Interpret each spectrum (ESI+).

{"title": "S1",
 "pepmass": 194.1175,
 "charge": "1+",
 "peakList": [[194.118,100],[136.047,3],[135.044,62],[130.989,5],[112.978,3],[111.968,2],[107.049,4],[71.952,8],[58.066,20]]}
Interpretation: Likely formula C11H16NO2 ([M]+, ion C11H16NO2+). RT 3.6 min.
Annotated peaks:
  m/z 194.118 precursor
  m/z 135.044 C8H7O2+ (C3H9N lost)
  m/z 107.049 C7H7O+ (C4H9NO lost)
  m/z 58.066 C3H8N+
Candidates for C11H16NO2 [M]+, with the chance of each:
  (4-carboxyphenyl)methyl-trimethylazanium, C[N+](C)(C)Cc1ccc(C(=O)O)cc1: 0.48
  (3-carboxyphenyl)methyl-trimethylazanium, C[N+](C)(C)Cc1cccc(C(=O)O)c1: 0.03
  none of these: 0.49

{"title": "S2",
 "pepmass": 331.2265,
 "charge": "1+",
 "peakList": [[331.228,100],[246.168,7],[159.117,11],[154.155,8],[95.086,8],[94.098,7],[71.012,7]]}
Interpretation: Likely formula C21H30O3 ([M+H]+, ion C21H31O3+). RT 3.9 min.
Annotated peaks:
  m/z 331.228 precursor
  m/z 159.117 C12H15+
  m/z 95.086 C7H11+
  m/z 71.012 C3H3O2+

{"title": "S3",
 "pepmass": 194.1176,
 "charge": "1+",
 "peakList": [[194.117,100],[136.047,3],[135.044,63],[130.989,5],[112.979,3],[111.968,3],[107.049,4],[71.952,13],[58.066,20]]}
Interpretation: Likely formula C11H16NO2 ([M]+, ion C11H16NO2+). RT 4.0 min.
Annotated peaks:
  m/z 194.117 precursor
  m/z 135.044 C8H7O2+ (C3H9N lost)
  m/z 107.049 C7H7O+ (C4H9NO lost)
  m/z 58.066 C3H8N+
Candidates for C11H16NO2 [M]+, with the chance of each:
  (4-carboxyphenyl)methyl-trimethylazanium, C[N+](C)(C)Cc1ccc(C(=O)O)cc1: 0.48
  (3-carboxyphenyl)methyl-trimethylazanium, C[N+](C)(C)Cc1cccc(C(=O)O)c1: 0.03
  none of these: 0.49

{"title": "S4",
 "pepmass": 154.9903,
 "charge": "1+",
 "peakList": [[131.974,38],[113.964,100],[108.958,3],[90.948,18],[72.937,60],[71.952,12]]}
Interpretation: Likely inorganic or metal-containing ion. RT 4.1 min.

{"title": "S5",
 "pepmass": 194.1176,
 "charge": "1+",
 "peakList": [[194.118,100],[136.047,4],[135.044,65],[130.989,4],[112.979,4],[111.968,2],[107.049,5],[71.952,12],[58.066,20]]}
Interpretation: Likely formula C11H16NO2 ([M]+, ion C11H16NO2+). RT 3.5 min.
Annotated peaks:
  m/z 194.118 precursor
  m/z 135.044 C8H7O2+ (C3H9N lost)
  m/z 107.049 C7H7O+ (C4H9NO lost)
  m/z 58.066 C3H8N+
Candidates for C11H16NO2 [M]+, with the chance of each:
  (4-carboxyphenyl)methyl-trimethylazanium, C[N+](C)(C)Cc1ccc(C(=O)O)cc1: 0.48
  (3-carboxyphenyl)methyl-trimethylazanium, C[N+](C)(C)Cc1cccc(C(=O)O)c1: 0.03
  none of these: 0.49

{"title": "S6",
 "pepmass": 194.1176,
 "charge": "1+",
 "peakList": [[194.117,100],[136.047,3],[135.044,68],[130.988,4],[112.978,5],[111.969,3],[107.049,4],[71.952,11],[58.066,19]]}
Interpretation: Likely formula C11H16NO2 ([M]+, ion C11H16NO2+). RT 3.8 min.
Annotated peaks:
  m/z 194.117 precursor
  m/z 135.044 C8H7O2+ (C3H9N lost)
  m/z 107.049 C7H7O+ (C4H9NO lost)
  m/z 58.066 C3H8N+
Candidates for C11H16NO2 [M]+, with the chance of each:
  (4-carboxyphenyl)methyl-trimethylazanium, C[N+](C)(C)Cc1ccc(C(=O)O)cc1: 0.48
  (3-carboxyphenyl)methyl-trimethylazanium, C[N+](C)(C)Cc1cccc(C(=O)O)c1: 0.03
  none of these: 0.49

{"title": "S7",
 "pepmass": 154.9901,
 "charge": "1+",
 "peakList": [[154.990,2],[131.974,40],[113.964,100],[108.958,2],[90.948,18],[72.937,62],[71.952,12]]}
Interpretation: Likely inorganic or metal-containing ion. RT 3.9 min.

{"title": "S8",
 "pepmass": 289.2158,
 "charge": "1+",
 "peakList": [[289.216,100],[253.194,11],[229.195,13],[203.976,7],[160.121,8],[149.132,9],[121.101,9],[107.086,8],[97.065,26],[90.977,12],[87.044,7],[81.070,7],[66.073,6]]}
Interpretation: Likely formula C19H28O2 ([M+H]+, ion C19H29O2+). RT 4.0 min.
Annotated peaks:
  m/z 289.216 precursor
  m/z 229.195 C17H25+ (C2H4O2 lost)
  m/z 149.132 C11H17+
  m/z 121.101 C9H13+
  m/z 107.086 C8H11+
  m/z 97.065 C6H9O+
  m/z 87.044 C4H7O2+
  m/z 81.070 C6H9+
Candidates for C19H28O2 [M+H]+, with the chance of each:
  Benorterone, CC12CCC(=O)C=C1CC1C2CCC2(C)C1CCC2(C)O: 0.22
  CC12CCCC1C1CCC3C(=O)CCC(=O)C3(C)C1CC2: 0.09
  CC1CC2=CC(=O)CCC2(C)C2CCC3(C)OCCC3C12: 0.09
  Testosterone, CC12CCC(=O)C=C1CCC1C2CCC2(C)C(O)CCC12: 0.06
  CC(=O)C1(C)CCC2C(CCC3=CC(=O)CCC32C)C1C: 0.03
  none of these: 0.51

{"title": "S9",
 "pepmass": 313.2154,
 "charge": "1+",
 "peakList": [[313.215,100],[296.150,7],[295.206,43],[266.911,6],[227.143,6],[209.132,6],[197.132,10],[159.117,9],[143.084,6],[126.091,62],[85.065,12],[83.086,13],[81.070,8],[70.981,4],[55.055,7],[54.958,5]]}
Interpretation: Likely formula C21H28O2 ([M+H]+, ion C21H29O2+). RT 3.3 min.
Annotated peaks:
  m/z 313.215 precursor
  m/z 295.206 C21H27O+ (H2O lost)
  m/z 227.143 C16H19O+ (C5H10O lost)
  m/z 209.132 C16H17+
  m/z 197.132 C15H17+
  m/z 159.117 C12H15+
  m/z 85.065 C5H9O+
  m/z 83.086 C6H11+
  m/z 81.070 C6H9+
  m/z 55.055 C4H7+
Candidates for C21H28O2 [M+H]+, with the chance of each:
  dydrogesterone, CC(=O)C1CCC2C3C=CC4=CC(=O)CCC4(C)C3CCC12C: 0.33
  none of these: 0.67

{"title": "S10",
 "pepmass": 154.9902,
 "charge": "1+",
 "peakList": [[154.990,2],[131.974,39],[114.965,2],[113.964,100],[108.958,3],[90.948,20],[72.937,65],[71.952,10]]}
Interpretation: Likely inorganic or metal-containing ion. RT 3.4 min.

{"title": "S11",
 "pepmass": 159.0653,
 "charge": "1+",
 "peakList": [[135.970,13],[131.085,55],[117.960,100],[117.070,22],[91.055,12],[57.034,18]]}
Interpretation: Ion formula probably C7H11O4+. A better scan would help confirm this. RT 4.2 min.

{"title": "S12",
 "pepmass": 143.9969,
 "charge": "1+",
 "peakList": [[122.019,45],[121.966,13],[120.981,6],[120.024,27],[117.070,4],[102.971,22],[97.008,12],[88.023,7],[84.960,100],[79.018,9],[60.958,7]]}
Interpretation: Likely inorganic or metal-containing ion. A better scan would help confirm this. RT 4.0 min.

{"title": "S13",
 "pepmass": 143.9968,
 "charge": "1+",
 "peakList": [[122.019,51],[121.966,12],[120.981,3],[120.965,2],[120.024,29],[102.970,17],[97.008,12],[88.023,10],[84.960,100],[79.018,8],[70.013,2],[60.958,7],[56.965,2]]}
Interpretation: Likely inorganic or metal-containing ion. A better scan would help confirm this. RT 3.9 min.

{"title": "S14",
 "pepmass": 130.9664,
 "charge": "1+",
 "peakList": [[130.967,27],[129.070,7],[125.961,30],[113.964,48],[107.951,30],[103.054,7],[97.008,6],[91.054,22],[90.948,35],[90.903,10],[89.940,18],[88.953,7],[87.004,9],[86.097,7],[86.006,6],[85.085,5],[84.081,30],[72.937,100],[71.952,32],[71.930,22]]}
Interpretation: Likely inorganic or metal-containing ion. RT 3.5 min.

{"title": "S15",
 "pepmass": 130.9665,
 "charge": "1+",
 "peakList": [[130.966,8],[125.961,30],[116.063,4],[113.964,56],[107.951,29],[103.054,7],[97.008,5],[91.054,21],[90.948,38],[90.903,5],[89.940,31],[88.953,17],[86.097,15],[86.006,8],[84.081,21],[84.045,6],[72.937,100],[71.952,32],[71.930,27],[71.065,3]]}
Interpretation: Likely inorganic or metal-containing ion. RT 3.3 min.

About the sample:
Organism or sample type: Rattus norvegicus
Instrument: Q Exactive
Extract: 50% MeOH
Setting: site MI
Method: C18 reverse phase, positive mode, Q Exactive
Material: cecum
Data set: CMI - SEED - Cecum Metabolomics
Tags: rat, cecum, SEED, CMI
